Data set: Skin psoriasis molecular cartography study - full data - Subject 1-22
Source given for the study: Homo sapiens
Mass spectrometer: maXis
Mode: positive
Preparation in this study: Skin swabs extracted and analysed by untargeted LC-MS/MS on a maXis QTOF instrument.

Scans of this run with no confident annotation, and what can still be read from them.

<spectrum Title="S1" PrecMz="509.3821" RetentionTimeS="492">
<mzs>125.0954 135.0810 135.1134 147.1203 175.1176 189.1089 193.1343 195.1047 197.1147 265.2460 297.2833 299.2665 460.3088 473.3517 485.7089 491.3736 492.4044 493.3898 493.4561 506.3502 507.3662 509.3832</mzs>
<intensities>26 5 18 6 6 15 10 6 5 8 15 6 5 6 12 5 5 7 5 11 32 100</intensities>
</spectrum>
Ion formula probably C30H53O6+.

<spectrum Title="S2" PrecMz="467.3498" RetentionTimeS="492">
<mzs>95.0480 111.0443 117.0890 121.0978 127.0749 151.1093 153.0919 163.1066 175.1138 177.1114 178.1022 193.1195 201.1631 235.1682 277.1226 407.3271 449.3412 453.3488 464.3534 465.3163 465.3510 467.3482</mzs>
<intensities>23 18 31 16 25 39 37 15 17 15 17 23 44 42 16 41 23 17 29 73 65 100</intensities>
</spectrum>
Ion formula probably C31H47O3+. A better scan would help confirm this. Some main peaks are unassigned, so the spectrum may be mixed.

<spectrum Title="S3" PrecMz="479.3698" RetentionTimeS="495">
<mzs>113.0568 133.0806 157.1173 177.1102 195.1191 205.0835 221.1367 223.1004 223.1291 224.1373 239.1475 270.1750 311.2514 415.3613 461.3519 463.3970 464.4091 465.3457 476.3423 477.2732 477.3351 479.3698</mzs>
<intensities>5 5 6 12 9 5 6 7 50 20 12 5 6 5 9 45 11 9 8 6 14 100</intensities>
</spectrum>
Ion formula probably C29H51O5+. A better scan would help confirm this.

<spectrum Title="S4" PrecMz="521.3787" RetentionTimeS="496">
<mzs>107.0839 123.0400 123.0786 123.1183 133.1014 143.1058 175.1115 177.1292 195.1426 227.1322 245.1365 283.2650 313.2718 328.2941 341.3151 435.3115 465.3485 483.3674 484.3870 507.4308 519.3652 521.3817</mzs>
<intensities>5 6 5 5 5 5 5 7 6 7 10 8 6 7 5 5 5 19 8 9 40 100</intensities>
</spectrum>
Losses from the precursor: C6H12O6 to 341.3151. Fragments with one fitting formula: 133.1014 C10H13+. No formula scored well. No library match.

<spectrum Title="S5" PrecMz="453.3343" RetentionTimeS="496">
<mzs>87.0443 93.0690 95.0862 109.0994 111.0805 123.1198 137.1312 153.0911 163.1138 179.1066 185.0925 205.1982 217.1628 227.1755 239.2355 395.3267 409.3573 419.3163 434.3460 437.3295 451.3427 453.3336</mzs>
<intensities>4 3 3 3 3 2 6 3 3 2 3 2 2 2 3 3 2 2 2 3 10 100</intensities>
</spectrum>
Ion formula probably C30H45O3+. A better scan would help confirm this.

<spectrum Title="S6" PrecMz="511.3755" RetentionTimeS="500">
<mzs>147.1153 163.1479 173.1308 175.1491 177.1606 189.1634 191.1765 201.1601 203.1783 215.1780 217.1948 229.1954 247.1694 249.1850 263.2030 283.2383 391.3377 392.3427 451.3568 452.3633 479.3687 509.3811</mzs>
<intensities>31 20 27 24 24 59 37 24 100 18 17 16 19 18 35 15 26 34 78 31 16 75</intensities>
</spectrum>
Losses from the precursor: C2H4O2 to 451.3568. Fragments with one fitting formula: 163.1479 C12H19+. No formula scored well. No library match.

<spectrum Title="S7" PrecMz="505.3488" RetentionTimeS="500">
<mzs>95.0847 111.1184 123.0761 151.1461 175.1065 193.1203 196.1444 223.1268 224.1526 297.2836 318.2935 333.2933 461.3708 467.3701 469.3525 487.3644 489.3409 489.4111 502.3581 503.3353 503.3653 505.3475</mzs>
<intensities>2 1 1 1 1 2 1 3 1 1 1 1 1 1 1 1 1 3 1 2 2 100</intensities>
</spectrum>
The ion is C28H50NaO6+. Another ion of the same compound would help confirm this.

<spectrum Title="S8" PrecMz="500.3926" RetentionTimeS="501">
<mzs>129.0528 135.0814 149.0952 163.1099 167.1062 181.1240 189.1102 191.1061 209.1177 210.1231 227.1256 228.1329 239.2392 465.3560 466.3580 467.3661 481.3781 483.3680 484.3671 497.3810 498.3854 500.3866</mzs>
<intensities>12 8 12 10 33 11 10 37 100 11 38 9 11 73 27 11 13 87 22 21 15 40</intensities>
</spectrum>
Ion formula probably C28H54NO6+. A better scan would help confirm this. Estimated probability 0.78.
Fragment ions: m/z 483.3680 C28H51O6+ (loss of NH3) | m/z 481.3781 C28H51NO5+• | m/z 465.3560 C28H49O5+ (loss of H2O + NH3) | m/z 209.1177 C12H17O3+ | m/z 191.1061 C12H15O2+ | m/z 167.1062 C10H15O2+ | m/z 149.0952 C10H13O+ | m/z 135.0814 C9H11O+
